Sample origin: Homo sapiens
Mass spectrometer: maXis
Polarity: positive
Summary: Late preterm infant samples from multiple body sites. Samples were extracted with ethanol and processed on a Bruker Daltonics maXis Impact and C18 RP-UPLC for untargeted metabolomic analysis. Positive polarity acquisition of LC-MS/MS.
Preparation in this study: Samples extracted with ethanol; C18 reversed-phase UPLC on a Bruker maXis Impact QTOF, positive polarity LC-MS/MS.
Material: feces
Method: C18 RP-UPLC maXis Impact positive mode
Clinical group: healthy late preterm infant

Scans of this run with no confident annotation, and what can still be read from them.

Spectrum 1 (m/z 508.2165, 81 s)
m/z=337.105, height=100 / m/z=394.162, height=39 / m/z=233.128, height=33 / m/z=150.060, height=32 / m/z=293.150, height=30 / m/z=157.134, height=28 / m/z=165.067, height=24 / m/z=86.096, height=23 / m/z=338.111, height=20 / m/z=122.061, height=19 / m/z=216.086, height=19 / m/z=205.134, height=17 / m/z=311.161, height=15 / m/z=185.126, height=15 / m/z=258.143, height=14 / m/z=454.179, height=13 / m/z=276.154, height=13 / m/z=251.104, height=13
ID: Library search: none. No formula scored well. Small ions: 86.096 C5H12N+.

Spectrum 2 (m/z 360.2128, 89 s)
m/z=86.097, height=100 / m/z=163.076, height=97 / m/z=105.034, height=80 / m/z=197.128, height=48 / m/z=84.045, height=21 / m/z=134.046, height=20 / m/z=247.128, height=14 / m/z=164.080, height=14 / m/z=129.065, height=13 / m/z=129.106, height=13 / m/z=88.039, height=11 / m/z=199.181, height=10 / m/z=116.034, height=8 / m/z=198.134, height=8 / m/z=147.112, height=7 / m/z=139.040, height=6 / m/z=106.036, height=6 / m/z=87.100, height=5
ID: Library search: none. Tentative formulas, best first: C16H30N3O6+, score 0.13. Small ions: 116.034 C4H6NO3+, 88.039 C3H6NO2+, 86.097 C5H12N+.

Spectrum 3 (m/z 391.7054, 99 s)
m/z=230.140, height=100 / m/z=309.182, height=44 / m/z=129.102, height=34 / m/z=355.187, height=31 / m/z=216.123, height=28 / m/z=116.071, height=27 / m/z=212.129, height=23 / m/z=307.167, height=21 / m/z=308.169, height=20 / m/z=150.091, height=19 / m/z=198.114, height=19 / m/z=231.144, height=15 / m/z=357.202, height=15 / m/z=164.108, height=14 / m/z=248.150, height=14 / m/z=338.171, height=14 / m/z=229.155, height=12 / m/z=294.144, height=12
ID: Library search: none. No formula scored well. Small ions: 116.071 C5H10NO2+.

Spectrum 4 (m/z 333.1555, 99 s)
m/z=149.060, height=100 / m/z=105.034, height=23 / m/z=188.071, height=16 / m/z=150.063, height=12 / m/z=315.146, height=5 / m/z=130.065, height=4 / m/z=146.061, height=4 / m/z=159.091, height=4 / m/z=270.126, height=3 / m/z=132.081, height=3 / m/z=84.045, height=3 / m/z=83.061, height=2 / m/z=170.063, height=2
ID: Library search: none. Tentative formulas, best first: C16H21N4O4+, score 0.56; C14H26N2O5P+, score 0.13. If right, neutral C16H20N4O4, [M+H]+. Under C16H21N4O4+: fragments: 315.146 C16H19N4O3+, 188.071 C11H10NO2+, 149.060 C9H9O2+, 130.065 C9H8N+, 105.034 C7H5O+.

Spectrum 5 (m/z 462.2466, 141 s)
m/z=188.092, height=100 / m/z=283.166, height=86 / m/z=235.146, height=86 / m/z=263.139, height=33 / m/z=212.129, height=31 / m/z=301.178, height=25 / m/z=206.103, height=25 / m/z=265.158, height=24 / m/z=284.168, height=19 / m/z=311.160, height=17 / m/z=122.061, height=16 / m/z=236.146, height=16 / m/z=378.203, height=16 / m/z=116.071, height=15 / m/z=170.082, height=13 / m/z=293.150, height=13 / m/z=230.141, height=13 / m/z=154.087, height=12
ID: Ion C20H36N3O9+, likely [M+H]+ of C20H35N3O9; structure open.
Candidates for C20H35N3O9 [M+H]+, with the chance of each: CC(C)CC(NC(=O)C(C)NCC(=O)C(O)C(O)C(O)CO)C(=O)N1CCCC1C(=O)O (in silico) (7%); CCC(C)C(NC(=O)C(C)NCC(=O)C(O)C(O)C(O)CO)C(=O)N1CCCC1C(=O)O (in silico) (5%); something else (88%)
Annotated peaks: 116.071: C5H10NO2+; 122.061: C7H8NO+; 154.087: C8H12NO2+; 170.082: C8H12NO3+; 188.092: C8H14NO4+; 206.103: C8H16NO5+; 212.129: C11H18NO3+; 230.141: C11H20NO4+; 235.146: C13H19N2O2+; 283.166: C14H23N2O4+; 311.160: C15H23N2O5+; 378.203: C19H28N3O5+

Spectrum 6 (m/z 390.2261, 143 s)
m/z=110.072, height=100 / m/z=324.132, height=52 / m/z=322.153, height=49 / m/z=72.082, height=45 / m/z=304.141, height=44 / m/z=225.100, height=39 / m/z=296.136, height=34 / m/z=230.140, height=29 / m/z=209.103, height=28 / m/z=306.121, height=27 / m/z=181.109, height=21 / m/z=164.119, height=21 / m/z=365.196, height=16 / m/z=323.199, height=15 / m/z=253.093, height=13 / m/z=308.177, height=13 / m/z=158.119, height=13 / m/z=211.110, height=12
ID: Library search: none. No formula scored well. Small ions: 72.082 C4H10N+.

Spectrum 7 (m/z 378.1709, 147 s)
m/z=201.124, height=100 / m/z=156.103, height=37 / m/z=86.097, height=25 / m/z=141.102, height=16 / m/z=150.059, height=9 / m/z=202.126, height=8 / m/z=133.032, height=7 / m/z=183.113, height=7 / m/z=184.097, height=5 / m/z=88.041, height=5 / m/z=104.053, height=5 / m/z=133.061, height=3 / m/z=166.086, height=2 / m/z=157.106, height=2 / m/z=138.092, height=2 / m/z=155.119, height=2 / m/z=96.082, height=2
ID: Ion C15H28N3O6S+, likely [M+H]+ of C15H27N3O6S; structure open. Likely class: Polypeptides.
Candidates for C15H27N3O6S [M+H]+, with the chance of each: Asp-Leu-Met, CSCCC(NC(=O)C(CC(C)C)NC(=O)C(N)CC(=O)O)C(=O)O (6%); Asp-Ile-Met, CCC(C)C(NC(=O)C(N)CC(=O)O)C(=O)NC(CCSC)C(=O)O (6%); something else (88%)
Annotated peaks: 86.097: C5H12N+; 88.041: C3H6NO2+; 104.053: C4H10NS+; 133.032: C5H9O2S+; 141.102: C7H13N2O+; 150.059: C5H12NO2S+; 156.103: C8H14NO2+; 183.113: C9H15N2O2+; 184.097: C9H14NO3+; 201.124: C9H17N2O3+

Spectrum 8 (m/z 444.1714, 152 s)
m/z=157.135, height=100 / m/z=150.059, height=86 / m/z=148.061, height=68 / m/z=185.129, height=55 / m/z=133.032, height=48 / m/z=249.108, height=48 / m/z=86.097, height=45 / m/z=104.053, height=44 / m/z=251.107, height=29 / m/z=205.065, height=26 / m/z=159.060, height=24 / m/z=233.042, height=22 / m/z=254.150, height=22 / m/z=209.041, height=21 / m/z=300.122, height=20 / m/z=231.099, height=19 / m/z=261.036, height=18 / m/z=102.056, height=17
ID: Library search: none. No formula scored well. Small ions: 102.056 C4H8NO2+, 86.097 C5H12N+.

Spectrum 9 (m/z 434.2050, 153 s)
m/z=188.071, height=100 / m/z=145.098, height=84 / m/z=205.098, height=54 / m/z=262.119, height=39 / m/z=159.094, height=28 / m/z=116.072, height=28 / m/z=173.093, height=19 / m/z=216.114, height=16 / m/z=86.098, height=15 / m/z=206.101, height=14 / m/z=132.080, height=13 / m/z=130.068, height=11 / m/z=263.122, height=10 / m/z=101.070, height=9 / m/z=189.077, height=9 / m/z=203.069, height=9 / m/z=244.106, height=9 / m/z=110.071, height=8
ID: Tentative composition C20H28N5O6+.
Candidates for C20H27N5O6 [M+H]+, with the chance of each: CC(O)C(N)C(=O)NC(CCC(N)=O)C(=O)NC(Cc1c[nH]c2ccccc12)C(=O)O (7%); CC(O)C(NC(=O)C(N)CCC(N)=O)C(=O)NC(Cc1c[nH]c2ccccc12)C(=O)O (6%); CC(NC(=O)C(N)C(C)O)C(=O)NCC(=O)NC(Cc1c[nH]c2ccccc12)C(=O)O (in silico) (5%); something else (82%)
Annotated peaks: 86.098: C5H12N+; 110.071: C5H8N3+; 116.072: C5H10NO2+; 132.080: C9H10N+; 145.098: C6H13N2O2+; 159.094: C10H11N2+; 173.093: C7H13N2O3+; 188.071: C11H10NO2+; 205.098: C11H13N2O2+; 216.114: C12H14N3O+; 244.106: C8H14N5O4+; 262.119: C13H16N3O3+

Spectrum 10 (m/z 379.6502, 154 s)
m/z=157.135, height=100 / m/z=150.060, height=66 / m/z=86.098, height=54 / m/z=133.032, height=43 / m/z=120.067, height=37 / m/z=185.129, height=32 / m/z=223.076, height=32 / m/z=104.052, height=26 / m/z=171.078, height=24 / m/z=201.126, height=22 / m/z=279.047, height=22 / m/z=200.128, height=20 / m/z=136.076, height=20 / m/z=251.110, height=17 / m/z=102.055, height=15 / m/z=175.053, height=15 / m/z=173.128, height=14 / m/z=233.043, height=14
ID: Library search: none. No formula scored well. Small ions: 102.055 C4H8NO2+, 86.098 C5H12N+.

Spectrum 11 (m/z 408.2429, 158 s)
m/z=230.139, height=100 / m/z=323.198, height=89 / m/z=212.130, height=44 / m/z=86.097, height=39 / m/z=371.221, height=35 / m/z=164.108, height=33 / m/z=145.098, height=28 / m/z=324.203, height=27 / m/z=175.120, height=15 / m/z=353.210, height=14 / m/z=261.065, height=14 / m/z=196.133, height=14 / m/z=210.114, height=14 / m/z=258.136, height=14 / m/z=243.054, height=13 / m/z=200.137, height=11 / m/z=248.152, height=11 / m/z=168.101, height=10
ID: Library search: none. No formula scored well. Small ions: 86.097 C5H12N+.

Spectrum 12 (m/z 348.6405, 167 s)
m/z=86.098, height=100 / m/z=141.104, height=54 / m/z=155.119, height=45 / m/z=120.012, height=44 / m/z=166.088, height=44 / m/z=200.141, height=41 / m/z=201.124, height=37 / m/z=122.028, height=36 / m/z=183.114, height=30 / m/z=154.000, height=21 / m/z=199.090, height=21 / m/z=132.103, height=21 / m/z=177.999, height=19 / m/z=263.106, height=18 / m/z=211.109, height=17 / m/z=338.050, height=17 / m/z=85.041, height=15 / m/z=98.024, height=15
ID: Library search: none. No formula scored well. Small ions: 86.098 C5H12N+, 85.041 C3H5N2O+.

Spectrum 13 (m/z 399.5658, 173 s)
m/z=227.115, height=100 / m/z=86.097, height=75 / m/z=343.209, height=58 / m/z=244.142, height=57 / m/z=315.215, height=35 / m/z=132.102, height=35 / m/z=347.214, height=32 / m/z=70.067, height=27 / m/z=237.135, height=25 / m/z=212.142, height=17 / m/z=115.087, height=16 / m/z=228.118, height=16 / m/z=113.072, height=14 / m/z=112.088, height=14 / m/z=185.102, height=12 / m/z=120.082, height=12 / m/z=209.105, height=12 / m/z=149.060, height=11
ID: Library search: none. No formula scored well. Small ions: 115.087 C5H11N2O+, 86.097 C5H12N+, 70.067 C4H8N+.

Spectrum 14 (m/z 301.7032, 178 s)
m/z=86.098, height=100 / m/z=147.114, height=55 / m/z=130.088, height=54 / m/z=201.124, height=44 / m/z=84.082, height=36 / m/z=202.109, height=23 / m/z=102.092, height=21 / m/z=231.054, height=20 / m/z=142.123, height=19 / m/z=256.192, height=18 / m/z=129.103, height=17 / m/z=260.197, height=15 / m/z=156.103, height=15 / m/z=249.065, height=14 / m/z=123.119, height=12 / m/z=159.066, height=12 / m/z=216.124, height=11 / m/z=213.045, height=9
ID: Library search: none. No formula scored well. Small ions: 86.098 C5H12N+, 84.082 C5H10N+.

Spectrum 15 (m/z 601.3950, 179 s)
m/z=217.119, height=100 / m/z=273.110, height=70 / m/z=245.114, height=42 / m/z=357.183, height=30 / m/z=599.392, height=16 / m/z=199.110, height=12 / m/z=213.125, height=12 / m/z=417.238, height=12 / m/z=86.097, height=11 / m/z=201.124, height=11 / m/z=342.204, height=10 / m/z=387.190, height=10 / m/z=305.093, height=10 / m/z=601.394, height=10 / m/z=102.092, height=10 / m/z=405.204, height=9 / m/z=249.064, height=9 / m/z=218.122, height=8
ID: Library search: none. No formula scored well. Small ions: 86.097 C5H12N+.

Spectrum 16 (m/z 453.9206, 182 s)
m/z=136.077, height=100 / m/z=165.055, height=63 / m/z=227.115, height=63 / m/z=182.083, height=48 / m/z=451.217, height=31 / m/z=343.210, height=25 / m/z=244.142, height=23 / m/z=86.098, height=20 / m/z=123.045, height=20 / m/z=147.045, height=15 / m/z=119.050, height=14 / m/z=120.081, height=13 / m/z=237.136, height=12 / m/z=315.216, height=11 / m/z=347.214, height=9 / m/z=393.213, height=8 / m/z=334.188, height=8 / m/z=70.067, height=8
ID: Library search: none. No formula scored well. Small ions: 86.098 C5H12N+, 70.067 C4H8N+.

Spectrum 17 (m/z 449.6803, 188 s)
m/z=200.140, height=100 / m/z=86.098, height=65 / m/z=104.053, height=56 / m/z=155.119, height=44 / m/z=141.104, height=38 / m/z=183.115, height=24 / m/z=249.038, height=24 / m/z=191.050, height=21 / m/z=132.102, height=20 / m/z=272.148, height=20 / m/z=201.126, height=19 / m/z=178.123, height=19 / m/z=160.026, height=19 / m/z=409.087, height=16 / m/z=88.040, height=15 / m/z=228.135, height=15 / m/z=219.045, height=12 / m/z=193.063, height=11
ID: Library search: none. No formula scored well. Small ions: 88.040 C3H6NO2+, 86.098 C5H12N+.

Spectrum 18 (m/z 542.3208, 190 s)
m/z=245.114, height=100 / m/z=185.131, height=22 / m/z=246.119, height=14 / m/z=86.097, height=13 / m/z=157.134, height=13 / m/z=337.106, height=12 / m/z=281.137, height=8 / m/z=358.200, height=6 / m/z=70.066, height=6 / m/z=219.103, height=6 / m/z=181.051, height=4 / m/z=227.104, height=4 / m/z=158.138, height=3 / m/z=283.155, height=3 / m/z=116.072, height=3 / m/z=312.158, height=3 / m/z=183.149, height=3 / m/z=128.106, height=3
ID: Tentative composition C22H49NNaO12+. This ion alone may not settle the call.
Annotated peaks: 70.066: C4H8N+; 86.097: C5H12N+; 219.103: C13H15O3+

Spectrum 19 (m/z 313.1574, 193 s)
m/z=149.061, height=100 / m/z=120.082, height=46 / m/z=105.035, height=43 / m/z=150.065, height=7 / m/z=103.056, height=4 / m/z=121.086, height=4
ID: Tentative composition C18H21N2O3+.
Annotated peaks: 103.056: C8H7+; 105.035: C7H5O+; 120.082: C8H10N+; 149.061: C9H9O2+

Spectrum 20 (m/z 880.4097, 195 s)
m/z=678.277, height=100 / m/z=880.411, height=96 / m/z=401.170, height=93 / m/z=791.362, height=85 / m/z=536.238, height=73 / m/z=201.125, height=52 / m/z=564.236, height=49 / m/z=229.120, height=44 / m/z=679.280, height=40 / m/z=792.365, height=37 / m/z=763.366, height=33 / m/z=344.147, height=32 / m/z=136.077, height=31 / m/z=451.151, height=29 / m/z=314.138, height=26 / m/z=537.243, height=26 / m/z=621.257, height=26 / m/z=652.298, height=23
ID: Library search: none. No formula scored well.

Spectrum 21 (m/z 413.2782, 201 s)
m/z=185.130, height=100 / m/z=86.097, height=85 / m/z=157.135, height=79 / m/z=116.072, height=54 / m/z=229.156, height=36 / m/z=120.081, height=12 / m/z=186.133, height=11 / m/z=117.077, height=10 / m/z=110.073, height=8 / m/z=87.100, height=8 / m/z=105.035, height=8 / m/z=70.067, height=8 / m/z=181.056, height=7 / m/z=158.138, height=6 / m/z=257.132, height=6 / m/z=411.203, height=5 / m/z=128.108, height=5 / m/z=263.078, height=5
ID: Tentatively CCC(C)C(N)C(=O)NC(CC(C)C)C(=O)NC(C)C(=O)N1CCCC1C(=O)O or a related isomer (C20H36N4O5, [M+H]+). Likely class: Polypeptides.
Annotated peaks: 70.067: C4H8N+; 86.097: C5H12N+; 105.035: C7H5O+; 116.072: C5H10NO2+; 120.081: C8H10N+; 128.108: C7H14NO+; 157.135: C8H17N2O+; 185.130: C9H17N2O2+; 229.156: C11H21N2O3+

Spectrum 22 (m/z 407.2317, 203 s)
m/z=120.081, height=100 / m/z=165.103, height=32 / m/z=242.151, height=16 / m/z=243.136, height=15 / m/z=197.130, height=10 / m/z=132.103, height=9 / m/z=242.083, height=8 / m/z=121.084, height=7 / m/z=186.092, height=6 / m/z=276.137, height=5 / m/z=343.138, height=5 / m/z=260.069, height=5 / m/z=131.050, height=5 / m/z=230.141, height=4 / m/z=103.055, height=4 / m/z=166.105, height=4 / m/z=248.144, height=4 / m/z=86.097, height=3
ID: Tentatively Phe-Gln-Leu, CC(C)CC(NC(=O)C(CCC(N)=O)NC(=O)C(N)Cc1ccccc1)C(=O)O or a related isomer (C20H30N4O5, [M+H]+). Likely class: Polypeptides.
Candidates for C20H30N4O5 [M+H]+, with the chance of each: Phe-Gln-Leu, CC(C)CC(NC(=O)C(CCC(N)=O)NC(=O)C(N)Cc1ccccc1)C(=O)O (15%); Phe-Gln-Ile, CCC(C)C(NC(=O)C(CCC(N)=O)NC(=O)C(N)Cc1ccccc1)C(=O)O (8%); something else (77%)
Annotated peaks: 120.081: C8H10N+; 131.050: C9H7O+; 132.103: C6H14NO2+; 165.103: C9H13N2O+; 186.092: C12H12NO+; 197.130: C10H17N2O2+; 230.141: C11H20NO4+; 242.151: C11H20N3O3+; 243.136: C11H19N2O4+

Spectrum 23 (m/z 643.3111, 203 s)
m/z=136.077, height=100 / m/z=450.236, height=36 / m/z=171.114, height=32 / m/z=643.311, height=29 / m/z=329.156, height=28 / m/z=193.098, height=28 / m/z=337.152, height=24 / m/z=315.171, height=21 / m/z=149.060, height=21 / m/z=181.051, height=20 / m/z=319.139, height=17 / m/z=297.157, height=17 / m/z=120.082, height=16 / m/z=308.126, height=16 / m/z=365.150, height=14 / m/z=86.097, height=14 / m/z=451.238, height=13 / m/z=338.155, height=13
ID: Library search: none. No formula scored well. Small ions: 86.097 C5H12N+.

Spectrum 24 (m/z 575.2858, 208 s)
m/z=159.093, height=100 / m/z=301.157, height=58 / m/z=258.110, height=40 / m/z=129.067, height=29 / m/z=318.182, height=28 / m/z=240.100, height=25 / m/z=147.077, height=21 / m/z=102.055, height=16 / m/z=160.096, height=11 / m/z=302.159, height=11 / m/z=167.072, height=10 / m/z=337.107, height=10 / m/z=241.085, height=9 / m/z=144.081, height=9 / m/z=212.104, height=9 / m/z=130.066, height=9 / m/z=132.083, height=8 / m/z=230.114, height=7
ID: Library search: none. No formula scored well. Small ions: 102.055 C4H8NO2+.

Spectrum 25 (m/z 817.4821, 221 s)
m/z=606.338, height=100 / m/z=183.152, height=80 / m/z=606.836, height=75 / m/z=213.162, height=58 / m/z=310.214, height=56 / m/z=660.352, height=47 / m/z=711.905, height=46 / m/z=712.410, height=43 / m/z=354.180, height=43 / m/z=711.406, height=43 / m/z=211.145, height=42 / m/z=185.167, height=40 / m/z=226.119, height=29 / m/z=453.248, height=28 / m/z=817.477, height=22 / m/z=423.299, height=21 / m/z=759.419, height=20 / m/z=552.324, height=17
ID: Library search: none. No formula scored well.
